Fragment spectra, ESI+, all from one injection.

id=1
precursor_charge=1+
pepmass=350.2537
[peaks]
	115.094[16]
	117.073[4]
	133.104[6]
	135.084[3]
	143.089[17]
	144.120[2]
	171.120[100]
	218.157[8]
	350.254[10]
Tentative formulas, best first: C21H36NOS+ 0.34. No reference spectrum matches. tR 7.2 min.

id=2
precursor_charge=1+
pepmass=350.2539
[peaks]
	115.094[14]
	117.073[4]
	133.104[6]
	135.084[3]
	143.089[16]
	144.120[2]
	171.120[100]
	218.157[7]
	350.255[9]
Tentative formulas, best first: C21H36NOS+ 0.32. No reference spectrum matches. tR 9.3 min.

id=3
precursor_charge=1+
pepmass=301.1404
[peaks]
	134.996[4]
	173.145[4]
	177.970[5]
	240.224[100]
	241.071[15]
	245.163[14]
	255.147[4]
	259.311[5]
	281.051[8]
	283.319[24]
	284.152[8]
Ion formula C16H22NaO4+; adduct and structure open. This ion alone may not settle the call. tR 7.0 min.

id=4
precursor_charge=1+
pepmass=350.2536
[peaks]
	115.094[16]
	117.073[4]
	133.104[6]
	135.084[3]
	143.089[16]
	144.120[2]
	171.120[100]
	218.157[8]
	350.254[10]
Tentative formulas, best first: C21H36NOS+ 0.36. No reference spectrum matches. tR 8.2 min.

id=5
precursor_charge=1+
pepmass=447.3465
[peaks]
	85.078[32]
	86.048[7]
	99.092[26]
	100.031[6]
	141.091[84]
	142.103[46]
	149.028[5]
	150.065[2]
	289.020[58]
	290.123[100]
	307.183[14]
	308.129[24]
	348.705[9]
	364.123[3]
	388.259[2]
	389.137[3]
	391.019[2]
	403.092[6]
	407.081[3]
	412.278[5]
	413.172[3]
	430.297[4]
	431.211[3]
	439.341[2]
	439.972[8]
Ion formula probably C28H47O4+. Much of the strong signal is not assigned to this ion. tR 6.9 min.

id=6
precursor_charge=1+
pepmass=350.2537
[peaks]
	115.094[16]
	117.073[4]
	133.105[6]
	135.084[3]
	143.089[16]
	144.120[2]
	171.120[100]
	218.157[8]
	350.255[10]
Tentative formulas, best first: C21H36NOS+ 0.29. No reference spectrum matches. tR 7.9 min.

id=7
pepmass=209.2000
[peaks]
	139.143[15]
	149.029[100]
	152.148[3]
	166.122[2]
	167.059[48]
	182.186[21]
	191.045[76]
Likely siloxane background ion. A better scan would help confirm this. (p = 0.93). tR 7.0 min.

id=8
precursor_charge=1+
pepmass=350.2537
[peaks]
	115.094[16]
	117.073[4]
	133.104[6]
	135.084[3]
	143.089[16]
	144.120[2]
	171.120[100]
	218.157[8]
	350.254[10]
Tentative formulas, best first: C21H36NOS+ 0.33. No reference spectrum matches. tR 9.0 min.

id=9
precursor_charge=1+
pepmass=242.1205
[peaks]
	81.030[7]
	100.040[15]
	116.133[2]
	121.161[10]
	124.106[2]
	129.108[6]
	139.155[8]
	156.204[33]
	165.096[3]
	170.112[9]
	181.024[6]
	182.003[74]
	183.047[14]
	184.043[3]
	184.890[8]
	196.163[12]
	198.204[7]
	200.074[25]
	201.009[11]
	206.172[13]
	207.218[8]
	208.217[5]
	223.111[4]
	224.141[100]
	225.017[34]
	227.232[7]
Neutral losses: C3H6 to 200.074, C3H9N to 183.047. Small ions: 100.040 C4H6NO2+. No formula scored well. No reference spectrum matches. tR 9.0 min.

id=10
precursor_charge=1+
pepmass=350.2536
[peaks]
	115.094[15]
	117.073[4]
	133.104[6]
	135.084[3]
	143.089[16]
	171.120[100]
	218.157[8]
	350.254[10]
Tentative formulas, best first: C21H36NOS+ 0.39. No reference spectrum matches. tR 8.1 min.

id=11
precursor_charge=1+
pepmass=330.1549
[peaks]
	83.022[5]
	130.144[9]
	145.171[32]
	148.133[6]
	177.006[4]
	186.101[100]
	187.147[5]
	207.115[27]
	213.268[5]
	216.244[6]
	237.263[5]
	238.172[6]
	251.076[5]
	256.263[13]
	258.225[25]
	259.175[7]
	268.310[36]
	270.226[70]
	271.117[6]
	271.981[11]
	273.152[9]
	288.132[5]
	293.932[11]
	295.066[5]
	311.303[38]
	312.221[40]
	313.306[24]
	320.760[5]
Small ions: 148.133 C7H18NO2+. No formula scored well. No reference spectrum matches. tR 9.1 min.

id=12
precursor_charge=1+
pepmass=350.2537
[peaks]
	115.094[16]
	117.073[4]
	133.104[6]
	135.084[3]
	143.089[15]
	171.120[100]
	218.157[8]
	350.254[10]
Tentative formulas, best first: C21H36NOS+ 0.34. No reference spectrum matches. tR 6.7 min.

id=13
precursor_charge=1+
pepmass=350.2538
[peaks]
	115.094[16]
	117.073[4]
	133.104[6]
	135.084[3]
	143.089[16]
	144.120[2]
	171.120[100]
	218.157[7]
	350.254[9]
Tentative formulas, best first: C21H36NOS+ 0.29. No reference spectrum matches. tR 9.2 min.

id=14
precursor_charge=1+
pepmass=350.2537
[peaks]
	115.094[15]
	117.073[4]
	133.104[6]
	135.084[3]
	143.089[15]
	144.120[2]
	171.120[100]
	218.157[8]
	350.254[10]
Tentative formulas, best first: C21H36NOS+ 0.33. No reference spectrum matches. tR 9.5 min.

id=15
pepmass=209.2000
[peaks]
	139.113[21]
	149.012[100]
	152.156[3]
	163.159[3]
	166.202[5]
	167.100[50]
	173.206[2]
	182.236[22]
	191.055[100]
Likely siloxane background ion. A better scan would help confirm this. (p = 0.93). tR 6.8 min.

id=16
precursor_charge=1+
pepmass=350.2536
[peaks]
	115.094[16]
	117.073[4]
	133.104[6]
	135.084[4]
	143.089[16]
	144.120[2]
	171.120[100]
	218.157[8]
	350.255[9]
Tentative formulas, best first: C21H36NOS+ 0.33. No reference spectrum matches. tR 8.5 min.

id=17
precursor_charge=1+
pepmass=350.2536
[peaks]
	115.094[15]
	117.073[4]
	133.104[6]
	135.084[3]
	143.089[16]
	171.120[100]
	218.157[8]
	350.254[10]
Tentative formulas, best first: C21H36NOS+ 0.38. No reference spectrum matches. tR 8.7 min.

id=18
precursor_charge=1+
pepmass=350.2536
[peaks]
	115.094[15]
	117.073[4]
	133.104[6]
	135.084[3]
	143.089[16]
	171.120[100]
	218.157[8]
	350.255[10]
Tentative formulas, best first: C21H36NOS+ 0.31. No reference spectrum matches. tR 8.8 min.

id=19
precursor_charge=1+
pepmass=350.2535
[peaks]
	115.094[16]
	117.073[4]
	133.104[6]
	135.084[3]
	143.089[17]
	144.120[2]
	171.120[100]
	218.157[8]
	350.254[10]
Tentative formulas, best first: C21H36NOS+ 0.36. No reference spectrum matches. tR 7.4 min.

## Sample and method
MS platform: LTQ Velos ETD
Run details: run type: blank; method: LC-MS/MS lipidomics, positive mode
Project: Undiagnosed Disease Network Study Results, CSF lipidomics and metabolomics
